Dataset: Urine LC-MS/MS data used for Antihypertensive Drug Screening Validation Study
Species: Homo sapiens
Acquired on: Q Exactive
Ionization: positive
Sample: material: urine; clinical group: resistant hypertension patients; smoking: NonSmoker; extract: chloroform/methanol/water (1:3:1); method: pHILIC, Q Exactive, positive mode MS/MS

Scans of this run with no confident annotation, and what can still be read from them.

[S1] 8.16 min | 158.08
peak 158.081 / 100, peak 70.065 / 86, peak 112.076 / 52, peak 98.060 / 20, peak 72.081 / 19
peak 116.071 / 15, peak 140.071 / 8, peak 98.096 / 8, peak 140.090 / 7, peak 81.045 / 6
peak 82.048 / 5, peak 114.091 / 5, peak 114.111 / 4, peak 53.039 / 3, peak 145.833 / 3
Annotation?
Fragments with one fitting formula: 116.071 C5H10NO2+, 114.091 C6H12NO+, 112.076 C6H10NO+, 98.096 C6H12N+, 98.060 C5H8NO+, 81.045 C4H5N2+, 72.081 C4H10N+, 70.065 C4H8N+. Often a marker: 70.065 (proline immonium); isomers are possible. No formula scored well. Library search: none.

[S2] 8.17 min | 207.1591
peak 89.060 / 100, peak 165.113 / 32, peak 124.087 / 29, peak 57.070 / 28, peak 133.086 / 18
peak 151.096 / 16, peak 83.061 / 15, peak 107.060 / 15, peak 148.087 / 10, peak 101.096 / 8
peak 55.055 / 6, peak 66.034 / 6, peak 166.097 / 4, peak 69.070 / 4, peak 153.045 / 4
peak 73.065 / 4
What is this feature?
Fragments with one fitting formula: 148.087 C8H10N3+, 133.086 C6H13O3+, 124.087 C6H10N3+, 107.060 C6H7N2+, 101.096 C6H13O+, 89.060 C4H9O2+, 83.061 C4H7N2+, 66.034 C4H4N+, 57.070 C4H9+. Often a marker: 133.086 (polyethylene glycol unit), 89.060 (polyethylene glycol unit); isomers are possible. No formula scored well. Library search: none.

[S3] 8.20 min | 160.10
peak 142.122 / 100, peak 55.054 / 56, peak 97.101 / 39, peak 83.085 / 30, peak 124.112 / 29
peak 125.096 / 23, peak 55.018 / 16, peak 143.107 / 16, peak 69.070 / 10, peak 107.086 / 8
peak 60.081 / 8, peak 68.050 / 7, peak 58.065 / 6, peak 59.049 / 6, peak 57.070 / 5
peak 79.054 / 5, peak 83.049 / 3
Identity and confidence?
Fragments with one fitting formula: 97.101 C7H13+, 83.085 C6H11+. No formula scored well. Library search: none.

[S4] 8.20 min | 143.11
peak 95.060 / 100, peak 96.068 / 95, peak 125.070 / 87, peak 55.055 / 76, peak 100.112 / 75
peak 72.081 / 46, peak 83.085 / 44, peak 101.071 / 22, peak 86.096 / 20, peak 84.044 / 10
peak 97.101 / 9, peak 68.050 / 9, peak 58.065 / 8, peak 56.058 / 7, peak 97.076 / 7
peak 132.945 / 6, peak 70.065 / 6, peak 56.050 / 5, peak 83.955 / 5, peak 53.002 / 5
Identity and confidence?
No formula scored well. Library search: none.

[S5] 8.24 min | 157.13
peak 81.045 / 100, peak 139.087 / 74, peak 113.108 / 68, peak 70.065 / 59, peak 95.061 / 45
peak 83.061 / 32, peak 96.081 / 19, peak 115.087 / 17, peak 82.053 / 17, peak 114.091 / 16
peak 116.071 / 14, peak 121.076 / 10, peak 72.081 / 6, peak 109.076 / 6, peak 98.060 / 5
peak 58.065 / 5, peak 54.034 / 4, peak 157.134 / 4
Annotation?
No formula scored well. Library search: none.

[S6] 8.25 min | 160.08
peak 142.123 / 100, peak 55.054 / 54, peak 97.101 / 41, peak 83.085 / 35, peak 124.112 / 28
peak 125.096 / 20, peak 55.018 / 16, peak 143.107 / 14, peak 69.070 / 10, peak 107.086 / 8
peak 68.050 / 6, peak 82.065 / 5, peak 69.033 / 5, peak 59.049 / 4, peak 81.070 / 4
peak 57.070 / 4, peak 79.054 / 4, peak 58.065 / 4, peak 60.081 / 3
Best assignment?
Fragments with one fitting formula: 97.101 C7H13+, 83.085 C6H11+, 82.065 C5H8N+, 69.070 C5H9+, 69.033 C4H5O+, 68.050 C4H6N+, 55.054 C4H7+, 55.018 C3H3O+. No formula scored well. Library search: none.

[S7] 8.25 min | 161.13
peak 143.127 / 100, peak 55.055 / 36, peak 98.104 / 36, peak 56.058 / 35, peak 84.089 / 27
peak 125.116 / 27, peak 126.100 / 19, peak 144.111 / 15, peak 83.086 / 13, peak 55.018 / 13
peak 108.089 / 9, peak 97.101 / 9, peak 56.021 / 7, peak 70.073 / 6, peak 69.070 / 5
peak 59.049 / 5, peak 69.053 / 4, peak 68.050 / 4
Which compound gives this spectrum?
Fragments with one fitting formula: 97.101 C7H13+, 83.086 C6H11+, 69.070 C5H9+, 55.055 C4H7+. No formula scored well. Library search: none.

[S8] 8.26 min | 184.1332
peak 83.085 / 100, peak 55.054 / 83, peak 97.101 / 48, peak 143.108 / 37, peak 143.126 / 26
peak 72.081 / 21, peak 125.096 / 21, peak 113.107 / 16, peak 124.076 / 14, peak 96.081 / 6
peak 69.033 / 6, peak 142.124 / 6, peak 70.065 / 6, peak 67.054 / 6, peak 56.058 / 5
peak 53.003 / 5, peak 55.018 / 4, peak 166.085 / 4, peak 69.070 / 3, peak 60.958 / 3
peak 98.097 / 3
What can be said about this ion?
Fragments with one fitting formula: 125.096 C8H13O+, 124.076 C7H10NO+, 113.107 C6H13N2+, 97.101 C7H13+, 96.081 C6H10N+, 83.085 C6H11+, 72.081 C4H10N+, 70.065 C4H8N+, 69.033 C4H5O+, 67.054 C5H7+, 55.054 C4H7+. No formula scored well. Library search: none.

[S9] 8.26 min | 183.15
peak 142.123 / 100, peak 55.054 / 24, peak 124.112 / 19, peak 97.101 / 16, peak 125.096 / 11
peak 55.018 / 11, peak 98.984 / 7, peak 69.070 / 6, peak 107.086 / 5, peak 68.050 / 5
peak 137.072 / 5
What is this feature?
Fragments with one fitting formula: 125.096 C8H13O+, 124.112 C8H14N+, 107.086 C8H11+, 97.101 C7H13+, 69.070 C5H9+, 55.054 C4H7+, 55.018 C3H3O+. No formula scored well. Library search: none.

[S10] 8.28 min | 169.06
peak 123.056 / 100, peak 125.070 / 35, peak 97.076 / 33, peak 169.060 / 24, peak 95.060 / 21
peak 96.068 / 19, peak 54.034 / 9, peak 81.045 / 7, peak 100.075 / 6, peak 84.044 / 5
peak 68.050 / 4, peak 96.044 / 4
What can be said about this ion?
Fragments with one fitting formula: 123.056 C6H7N2O+, 97.076 C5H9N2+, 95.060 C5H7N2+, 84.044 C4H6NO+, 81.045 C4H5N2+, 54.034 C3H4N+. No formula scored well. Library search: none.

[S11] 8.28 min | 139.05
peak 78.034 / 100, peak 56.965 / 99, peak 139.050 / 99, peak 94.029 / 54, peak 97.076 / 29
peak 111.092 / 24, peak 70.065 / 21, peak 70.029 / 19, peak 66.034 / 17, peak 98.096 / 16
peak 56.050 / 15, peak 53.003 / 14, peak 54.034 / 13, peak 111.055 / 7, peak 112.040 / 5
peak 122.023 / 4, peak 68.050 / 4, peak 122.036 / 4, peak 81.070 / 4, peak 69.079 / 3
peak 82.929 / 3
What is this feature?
Fragments with one fitting formula: 111.055 C5H7N2O+, 94.029 C5H4NO+, 78.034 C5H4N+, 70.029 C3H4NO+, 66.034 C4H4N+, 56.050 C3H6N+, 54.034 C3H4N+. No formula scored well. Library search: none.

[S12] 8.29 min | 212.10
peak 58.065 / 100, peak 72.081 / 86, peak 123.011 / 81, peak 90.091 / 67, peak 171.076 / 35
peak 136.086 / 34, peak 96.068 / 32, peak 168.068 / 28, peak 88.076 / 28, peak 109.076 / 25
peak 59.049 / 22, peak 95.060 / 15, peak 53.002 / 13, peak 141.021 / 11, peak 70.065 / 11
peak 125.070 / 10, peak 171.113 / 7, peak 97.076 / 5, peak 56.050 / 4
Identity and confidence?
Fragments with one fitting formula: 97.076 C5H9N2+, 90.091 C4H12NO+, 88.076 C4H10NO+, 72.081 C4H10N+, 70.065 C4H8N+, 59.049 C3H7O+, 58.065 C3H8N+. No formula scored well. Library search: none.

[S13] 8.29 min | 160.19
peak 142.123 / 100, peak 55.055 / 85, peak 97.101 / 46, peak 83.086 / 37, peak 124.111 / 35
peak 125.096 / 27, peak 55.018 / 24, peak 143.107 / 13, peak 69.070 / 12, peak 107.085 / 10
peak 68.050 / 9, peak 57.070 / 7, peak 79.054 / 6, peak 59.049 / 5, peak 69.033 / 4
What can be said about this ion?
No formula scored well. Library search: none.

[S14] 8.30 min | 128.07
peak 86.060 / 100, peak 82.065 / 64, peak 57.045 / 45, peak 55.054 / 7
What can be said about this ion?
Fragments with one fitting formula: 86.060 C4H8NO+, 82.065 C5H8N+, 57.045 C2H5N2+, 55.054 C4H7+. No formula scored well. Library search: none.

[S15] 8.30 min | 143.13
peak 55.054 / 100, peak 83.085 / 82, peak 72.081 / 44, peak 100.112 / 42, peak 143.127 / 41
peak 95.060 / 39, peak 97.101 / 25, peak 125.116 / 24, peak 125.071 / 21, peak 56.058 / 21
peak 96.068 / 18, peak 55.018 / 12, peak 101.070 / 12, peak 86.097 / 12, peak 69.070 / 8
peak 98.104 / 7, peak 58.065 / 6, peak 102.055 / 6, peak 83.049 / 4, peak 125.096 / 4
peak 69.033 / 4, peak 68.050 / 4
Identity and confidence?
Fragments with one fitting formula: 100.112 C6H14N+, 97.101 C7H13+, 86.097 C5H12N+, 83.085 C6H11+, 72.081 C4H10N+, 69.070 C5H9+, 58.065 C3H8N+. No formula scored well. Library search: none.

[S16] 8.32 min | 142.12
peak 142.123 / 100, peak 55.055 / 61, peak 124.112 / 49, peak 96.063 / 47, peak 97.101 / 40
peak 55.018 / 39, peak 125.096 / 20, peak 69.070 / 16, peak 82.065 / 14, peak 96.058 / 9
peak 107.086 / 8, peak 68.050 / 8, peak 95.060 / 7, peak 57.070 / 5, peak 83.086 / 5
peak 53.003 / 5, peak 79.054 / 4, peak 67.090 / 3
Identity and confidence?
Fragments with one fitting formula: 82.065 C5H8N+, 68.050 C4H6N+. No formula scored well. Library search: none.

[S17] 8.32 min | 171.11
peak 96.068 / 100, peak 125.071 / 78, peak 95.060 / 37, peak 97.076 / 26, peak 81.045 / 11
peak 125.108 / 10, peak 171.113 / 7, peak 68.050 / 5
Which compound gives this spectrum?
Fragments with one fitting formula: 97.076 C5H9N2+, 95.060 C5H7N2+. No formula scored well. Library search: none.

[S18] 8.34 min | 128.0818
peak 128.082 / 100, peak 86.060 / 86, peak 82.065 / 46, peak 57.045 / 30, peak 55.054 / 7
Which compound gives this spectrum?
Fragments with one fitting formula: 86.060 C4H8NO+, 82.065 C5H8N+, 57.045 C2H5N2+, 55.054 C4H7+. No formula scored well. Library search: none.

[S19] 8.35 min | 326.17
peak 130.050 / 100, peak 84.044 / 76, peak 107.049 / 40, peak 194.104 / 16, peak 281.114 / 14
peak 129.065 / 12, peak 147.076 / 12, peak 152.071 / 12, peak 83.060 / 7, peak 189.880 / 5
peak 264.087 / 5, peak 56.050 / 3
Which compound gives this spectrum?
Fragments with one fitting formula: 152.071 C8H10NO2+, 147.076 C5H11N2O3+, 130.050 C5H8NO3+, 107.049 C7H7O+, 84.044 C4H6NO+, 83.060 C4H7N2+. Often a marker: 84.044 (glutamate or glutamine fragment); isomers are possible. No formula scored well. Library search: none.

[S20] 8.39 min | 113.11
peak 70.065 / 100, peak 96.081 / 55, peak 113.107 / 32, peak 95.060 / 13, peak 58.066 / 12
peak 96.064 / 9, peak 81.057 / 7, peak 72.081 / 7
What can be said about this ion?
No formula scored well. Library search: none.

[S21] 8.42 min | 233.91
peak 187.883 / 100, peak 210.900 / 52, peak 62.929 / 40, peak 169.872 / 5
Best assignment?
Reads as inorganic or metal-containing ion. (p = 0.80)

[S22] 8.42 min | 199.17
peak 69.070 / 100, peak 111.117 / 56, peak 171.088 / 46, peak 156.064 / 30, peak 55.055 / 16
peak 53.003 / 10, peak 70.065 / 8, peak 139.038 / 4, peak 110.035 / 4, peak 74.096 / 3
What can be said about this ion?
Fragments with one fitting formula: 111.117 C8H15+, 69.070 C5H9+, 55.055 C4H7+. No formula scored well. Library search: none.
